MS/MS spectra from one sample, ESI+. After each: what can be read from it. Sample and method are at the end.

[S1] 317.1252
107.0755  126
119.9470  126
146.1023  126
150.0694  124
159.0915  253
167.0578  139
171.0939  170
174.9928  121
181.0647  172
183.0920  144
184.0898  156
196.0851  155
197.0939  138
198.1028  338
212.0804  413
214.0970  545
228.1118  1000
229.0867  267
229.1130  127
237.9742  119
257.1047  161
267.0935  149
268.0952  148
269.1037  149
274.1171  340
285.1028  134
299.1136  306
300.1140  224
Mass differences fit H2O to 299.1136, C2H4O2 to 257.1047. Fragment formulas: 228.1118 C13H14N3O+, 214.0970 C12H12N3O+. Ion formula probably C15H17N4O4+. Confidence 0.66. Observed at 3.4 min.

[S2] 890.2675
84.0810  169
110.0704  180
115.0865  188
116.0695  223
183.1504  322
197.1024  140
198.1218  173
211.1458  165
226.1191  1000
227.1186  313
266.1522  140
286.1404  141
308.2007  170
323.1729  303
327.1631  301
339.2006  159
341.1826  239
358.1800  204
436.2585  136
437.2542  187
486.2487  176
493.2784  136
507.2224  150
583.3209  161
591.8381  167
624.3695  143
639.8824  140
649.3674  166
Fragments with one fitting formula: 116.0695 C5H10NO2+, 115.0865 C5H11N2O+, 84.0810 C5H10N+. Possible markers: 84.0810 (lysine or pipecolate immonium). Observed at 4.9 min.

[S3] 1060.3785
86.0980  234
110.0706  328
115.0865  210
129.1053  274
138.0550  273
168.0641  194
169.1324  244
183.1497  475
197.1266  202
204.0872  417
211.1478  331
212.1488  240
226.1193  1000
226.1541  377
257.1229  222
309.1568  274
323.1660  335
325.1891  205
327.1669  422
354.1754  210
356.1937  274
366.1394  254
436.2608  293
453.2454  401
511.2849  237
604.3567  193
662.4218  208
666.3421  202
Fragments with one fitting formula: 115.0865 C5H11N2O+, 86.0980 C5H12N+. Possible markers: 86.0980 (leucine or isoleucine immonium). Observed at 4.9 min.

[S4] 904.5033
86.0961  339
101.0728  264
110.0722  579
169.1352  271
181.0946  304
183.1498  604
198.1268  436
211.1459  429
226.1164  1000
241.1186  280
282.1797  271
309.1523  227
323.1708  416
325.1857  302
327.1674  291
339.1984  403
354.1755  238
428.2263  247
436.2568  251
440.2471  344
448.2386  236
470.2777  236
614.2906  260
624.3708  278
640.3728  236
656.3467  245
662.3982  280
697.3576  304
Fragments with one fitting formula: 101.0728 C4H9N2O+, 86.0961 C5H12N+. Possible markers: 86.0961 (leucine or isoleucine immonium). Observed at 4.9 min.

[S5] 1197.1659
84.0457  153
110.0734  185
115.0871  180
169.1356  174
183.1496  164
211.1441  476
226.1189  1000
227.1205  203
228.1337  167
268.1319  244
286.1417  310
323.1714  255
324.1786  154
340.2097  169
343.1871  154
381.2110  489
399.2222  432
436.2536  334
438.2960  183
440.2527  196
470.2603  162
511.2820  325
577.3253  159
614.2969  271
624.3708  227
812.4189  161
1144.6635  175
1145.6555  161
Fragments with one fitting formula: 169.1356 C9H17N2O+, 115.0871 C5H11N2O+, 84.0457 C4H6NO+. Possible markers: 84.0457 (glutamate or glutamine fragment). Observed at 5.0 min.

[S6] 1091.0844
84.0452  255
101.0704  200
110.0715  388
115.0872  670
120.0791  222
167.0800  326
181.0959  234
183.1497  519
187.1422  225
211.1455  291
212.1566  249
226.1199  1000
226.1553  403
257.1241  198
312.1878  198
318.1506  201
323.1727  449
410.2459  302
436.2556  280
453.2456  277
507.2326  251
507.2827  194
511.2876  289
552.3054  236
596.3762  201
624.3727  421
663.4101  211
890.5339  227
Fragments with one fitting formula: 115.0872 C5H11N2O+, 101.0704 C4H9N2O+, 84.0452 C4H6NO+. Possible markers: 84.0452 (glutamate or glutamine fragment). Observed at 5.3 min.

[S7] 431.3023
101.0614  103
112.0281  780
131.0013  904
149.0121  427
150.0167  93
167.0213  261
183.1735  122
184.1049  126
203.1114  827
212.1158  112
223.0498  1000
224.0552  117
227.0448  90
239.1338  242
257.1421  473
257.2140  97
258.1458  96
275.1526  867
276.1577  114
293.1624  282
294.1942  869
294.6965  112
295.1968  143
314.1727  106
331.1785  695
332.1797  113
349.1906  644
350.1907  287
Fragments with one fitting formula: 101.0614 C5H9O2+. Observed at 6.6 min.

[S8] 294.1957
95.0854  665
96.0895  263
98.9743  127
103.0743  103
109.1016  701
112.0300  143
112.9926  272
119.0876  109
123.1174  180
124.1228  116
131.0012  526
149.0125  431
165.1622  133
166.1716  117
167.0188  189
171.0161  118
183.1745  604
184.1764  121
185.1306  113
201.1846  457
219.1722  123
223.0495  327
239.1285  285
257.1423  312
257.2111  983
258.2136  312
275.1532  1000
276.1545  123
Fragments with one fitting formula: 123.1174 C9H15+, 109.1016 C8H13+. Observed at 6.6 min.

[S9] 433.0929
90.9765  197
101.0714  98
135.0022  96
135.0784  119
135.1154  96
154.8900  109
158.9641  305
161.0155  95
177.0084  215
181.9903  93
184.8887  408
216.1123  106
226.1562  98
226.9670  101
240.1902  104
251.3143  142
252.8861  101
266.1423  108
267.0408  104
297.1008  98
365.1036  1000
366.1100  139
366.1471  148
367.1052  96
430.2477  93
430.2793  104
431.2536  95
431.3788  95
Fragments with one fitting formula: 101.0714 C4H9N2O+. Observed at 10.0 min.

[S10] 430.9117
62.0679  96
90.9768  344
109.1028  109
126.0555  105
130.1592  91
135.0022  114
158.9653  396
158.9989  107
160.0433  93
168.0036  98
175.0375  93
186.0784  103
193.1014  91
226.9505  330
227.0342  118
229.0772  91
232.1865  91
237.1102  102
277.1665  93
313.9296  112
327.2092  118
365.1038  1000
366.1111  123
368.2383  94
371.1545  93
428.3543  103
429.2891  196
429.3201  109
Fragments with one fitting formula: 130.1592 C8H20N+, 109.1028 C8H13+. Observed at 11.1 min.

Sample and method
Organism or sample type: Homo sapiens
Instrument: maXis
Method: RPLC positive mode, maXis impact HD
Material: breast milk
Title: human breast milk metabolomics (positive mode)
Tags: breast milk, prenatal, drugs
